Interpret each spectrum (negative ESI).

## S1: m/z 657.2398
strong (>30%): 405.1549 [C21H25O8-] 357.1339 [C20H21O6-] 181.0505 [C9H9O4-] 166.0270 [C8H6O4-•] 342.1102
medium (5-30%): 327.0870 [C18H15O6-] 223.0974 [C12H15O4-] 375.1441 312.0634 [C17H12O6-•] 435.1656 [C22H27O9-] 151.0035 297.0400 [C16H9O6-] 406.1584 417.1561 [C22H25O8-] 205.0868 [C12H13O3-] 175.0398 [C10H7O3-] 139.0400 [C7H7O3-] 59.0138 [C2H3O2-] 358.1376
weak (<5%): 208.0741 193.0502 [C10H9O4-] 190.0629 567.2074 [C27H35O13- (C3H6O3 lost)] 96.9600
Assignment: Likely formula C28H38O14 ([M+CH3COO]-, ion C30H41O16-). Class: Lignan glycosides. (p = 0.80). Collision energy 27.5.
Possible structures for C28H38O14 [M+CH3COO]- (probability): COc1cc(C2OC(c3cc(OC)c(OC4OC(CO)C(O)C(O)C4O)c(OC)c3)C(CO)C2CO)cc(OC)c1O: 0.08; COc1cc(C2OCC(C(O)c3cc(OC)c(OC4OC(CO)C(O)C(O)C4O)c(OC)c3)C2CO)cc(OC)c1O (in silico): 0.08; none of these: 0.84

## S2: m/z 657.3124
strong (>30%): 209.1181 [C12H17O3-] 211.1338 [C12H19O3-] 657.3121 [C32H49O14- (precursor)]
medium (5-30%): 169.1234 [C10H17O2-] 227.1288 [C12H19O4-] 207.1025 [C12H15O3-] 253.0929 [C9H17O8-] 109.0659 [C7H9O-] 59.0138 [C2H3O2-] 225.1130 [C12H17O4-] 151.1128 [C10H15O-] 163.1127 [C11H15O-] 183.1390 [C11H19O2-] 210.1218 71.0138 [C3H3O2-] 83.0502 [C5H7O-] 101.0244 [C4H5O3-]
weak (<5%): 213.1127 [C11H17O4-] 212.1373 447.2226 235.0824 [C9H15O7-]
Assignment: Likely formula C32H50O14 ([M-H]-, ion C32H49O14-). (p = 0.88). Collision energy 27.5.

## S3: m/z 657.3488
strong (>30%): 211.1338 [C12H19O3-] 209.1181 [C12H17O3-]
medium (5-30%): 227.1287 [C12H19O4-] 253.0927 [C9H17O8-] 183.1389 [C11H19O2-] 212.1373
weak (<5%): 447.2231 [C21H35O10-] 210.1217
Assignment: Likely formula C33H54O13 ([M-H]-, ion C33H53O13-). (p = 0.73). Collision energy 27.5.

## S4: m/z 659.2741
strong (>30%): 96.9601 [HO4S-] 659.2734 [C31H47O13S- (precursor)]
medium (5-30%): 59.0138 [C2H3O2-] 71.0138 [C3H3O2-] 161.0971 [C11H13O-] 89.0244 [C3H5O3-] 79.9574
weak (<5%): 101.0244 [C4H5O3-] 209.1183 [C12H17O3-] 113.0244 [C5H5O3-]
Assignment: Likely formula C31H48O13S ([M-H]-, ion C31H47O13S-). (p = 0.76). Collision energy 27.5.

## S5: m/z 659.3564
strong (>30%): 78.9590 [O3P-] 659.3558 [C33H56O11P- (precursor)] 152.9958 [C3H6O5P-] 295.2277 [C18H31O3-]
medium (5-30%): 209.1180 [C12H17O3-] 431.2191 363.1214 [C15H24O8P-] 195.1389 [C12H19O2-] 449.2308 [C21H38O8P-] 96.9696 [H2O4P-] 277.2172 [C18H29O2-]
weak (<5%): 61.9883 255.2319 423.2539 [C20H40O7P-]
Assignment: A weak lead: PA 30:4;O3, C33H57O11P, [M-H]-. (p = 0.74). Collision energy 27.5.

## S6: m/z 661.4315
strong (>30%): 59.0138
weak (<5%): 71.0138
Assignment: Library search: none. Formula candidates: C38H61O9- (score 0.82, explains 95%). Top candidate: [M-H]- of C38H62O9. Assuming C38H61O9-: assigned ions: 71.0138 C3H3O2-, 59.0138 C2H3O2-. Collision energy 27.5.

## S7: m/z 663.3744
strong (>30%): 173.0089 [C6H5O6-] 112.9880 [C4HO4-] 142.9985 [C5H3O5-] 71.0137 [C3H3O2-] 99.0087 [C4H3O3-] 489.3582 [C30H49O5- (C6H6O6 lost)]
medium (5-30%): 59.0138 [C2H3O2-] 663.3752 [C36H55O11- (precursor)] 111.0088 [C5H3O3-] 87.0087 [C3H3O3-] 83.0138 [C4H3O2-] 129.0194 [C5H5O4-] 145.0141 [C5H5O5-] 73.0293 [C3H5O2-] 101.0245 [C4H5O3-] 174.0160 85.0295 [C4H5O2-] 115.0035 [C4H3O4-] 57.0344 [C3H5O-] 175.0239 191.0191
weak (<5%): 124.9880 75.0088 [C2H3O3-] 113.0241 [C5H5O3-]
Assignment: Best ion formula, uncertain: C36H55O11-. (p = 0.82). Collision energy 27.5.

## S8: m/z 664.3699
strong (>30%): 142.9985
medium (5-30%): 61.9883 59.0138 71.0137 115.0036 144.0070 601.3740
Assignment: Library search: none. Formula candidates: C35H54NO11- (score 0.82, explains 89%). Assuming C35H54NO11-: assigned ions: 142.9985 C5H3O5-, 115.0036 C4H3O4-, 71.0137 C3H3O2-, 59.0138 C2H3O2-. Collision energy 27.5.

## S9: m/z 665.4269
strong (>30%): 453.3368 [C30H45O3-] 485.3636 [C31H49O4- (C6H12O6 lost)] 451.3214
medium (5-30%): 89.0244 [C3H5O3-] 59.0138 [C2H3O2-] 71.0137 [C3H3O2-] 179.0558 [C6H11O6-] 454.3396 101.0242 [C4H5O3-] 486.3659 441.3376 [C29H45O3-] 407.3306 497.3246 405.3146 452.3230
weak (<5%): 97.0660 [C6H9O-] 119.0347 [C4H7O4-] 61.9884 113.0247 [C5H5O3-] 391.3004
Assignment: Best ion formula, uncertain: C37H61O10-. (p = 0.58). Collision energy 27.5.

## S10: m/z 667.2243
strong (>30%): 389.1604 [C21H25O7-]
medium (5-30%): 190.0634 [C11H10O3-•] 205.0867 [C12H13O3-] 208.0739 [C11H12O4-•] 175.0399 [C10H7O3-] 390.1633 191.0711 [C11H11O3-] 475.1974 [C25H31O9- (C6H8O7 lost)] 180.0428 96.9600 207.0661 [C11H11O4-] 194.0583 189.0558 [C11H9O3-] 193.0506 [C10H9O4-] 419.1694
weak (<5%): 79.9572 163.0398 [C9H7O3-] 165.0191 [C8H5O4-]
Assignment: Likely formula C31H40O16 ([M-H]-, ion C31H39O16-). (p = 0.87). Collision energy 27.5.

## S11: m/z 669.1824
strong (>30%): 300.0273 [C15H8O7-•] 301.0348 271.0244 625.1915 669.1826 [C33H33O15- (precursor)]
medium (5-30%): 255.0297 463.0878 [C21H19O12-] 151.0036 59.0138 [C2H3O2-] 123.0452 [C7H7O2-] 243.0294 [C13H7O5-] 153.0557 [C8H9O3-] 178.9984 639.2932 626.1956 272.0295 302.0384 71.0138 [C3H3O2-] 371.2438 639.7953
weak (<5%): 163.0036 61.9883 121.0296 [C7H5O2-] 96.9602 107.0138 227.0348 [C13H7O4-]
Assignment: Likely formula C33H34O15 ([M-H]-, ion C33H33O15-). (p = 0.78). Collision energy 27.5.

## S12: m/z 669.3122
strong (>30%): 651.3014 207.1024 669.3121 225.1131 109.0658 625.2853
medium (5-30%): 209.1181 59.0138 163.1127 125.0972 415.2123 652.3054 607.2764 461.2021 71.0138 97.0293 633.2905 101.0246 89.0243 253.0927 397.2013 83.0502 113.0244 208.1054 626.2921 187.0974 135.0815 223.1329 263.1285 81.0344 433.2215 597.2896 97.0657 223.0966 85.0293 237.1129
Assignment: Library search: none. Formula: undetermined. Losses from the precursor: H2O to 651.3014, 2 H2O to 633.2905. By mass alone: 135.0815 C9H11O-, 125.0972 C8H13O-, 113.0244 C5H5O3-, 109.0658 C7H9O-, 101.0246 C4H5O3-, 97.0293 C5H5O2-, 89.0243 C3H5O3-, 85.0293 C4H5O2-, 83.0502 C5H7O-, 81.0344 C5H5O-, 71.0138 C3H3O2-, 59.0138 C2H3O2-. Collision energy 27.5.

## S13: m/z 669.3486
strong (>30%): 223.1337 [C13H19O3-] 209.1181 [C12H17O3-]
medium (5-30%): 227.1287 [C12H19O4-] 459.2232 [C22H35O10-] 253.0926 [C9H17O8-] 205.1233 [C13H17O2-] 195.1388 [C12H19O2-] 59.0138 [C2H3O2-] 224.1372
weak (<5%): 71.0137 [C3H3O2-] 83.0502 [C5H7O-] 235.0820 [C9H15O7-] 210.1215
Assignment: Best ion formula, uncertain: C34H53O13-. (p = 0.56). Collision energy 27.5.

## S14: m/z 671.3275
strong (>30%): 209.1181 [C12H17O3-] 225.1130 [C12H17O4-] 207.1025 [C12H15O3-]
medium (5-30%): 461.2016 671.3256 [C33H51O14- (precursor)] 71.0138 [C3H3O2-] 163.1128 [C11H15O-] 227.1283 253.0924 59.0137 [C2H3O2-] 653.3180 [C33H49O13- (H2O lost)] 109.0658 [C7H9O-] 235.0828 [C9H15O7-] 101.0243 [C4H5O3-] 83.0498 [C5H7O-] 171.1022 [C9H15O3-] 61.9882 226.1162 210.1214
weak (<5%): 443.1904 78.9590 189.0918 [C12H13O2-] 95.0501 [C6H7O-] 197.1174
Assignment: Likely formula C33H52O14 ([M-H]-, ion C33H51O14-). (p = 0.79). Collision energy 27.5.

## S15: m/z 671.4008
strong (>30%): 671.4015 [C35H59O12- (precursor)] 150.0685 [C9H10O2-•]
medium (5-30%): 509.3479 [C29H49O7- (C6H10O5 lost)] 463.3422 [C28H47O5-] 179.1077 [C11H15O2-] 163.0764 [C10H11O2-] 209.1182 [C12H17O3-] 448.3188 [C27H44O5-•] 164.0843 [C10H12O2-•]
weak (<5%): 329.2334 [C18H33O5-] 207.1025 [C12H15O3-] 301.0341 149.0607 [C9H9O2-] 225.1133 [C12H17O4-] 59.0138 [C2H3O2-] 508.3397 178.0997 510.3528 491.3376 [C29H47O6- (C6H12O6 lost)] 176.0842 163.1125 [C11H15O-] 300.0263 135.0810 [C9H11O-] 71.0139 [C3H3O2-] 490.3264 85.0295 [C4H5O2-] 227.1275
Assignment: Likely formula C35H60O12 ([M-H]-, ion C35H59O12-). Class: Prenol lipids. (p = 0.88). Collision energy 27.5.

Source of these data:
Source given for the study: Camellia sinensis
Acquired on: Q Exactive
Study: Reference metabolome of Camellia sinensis, several tissues, redundant spectra removed
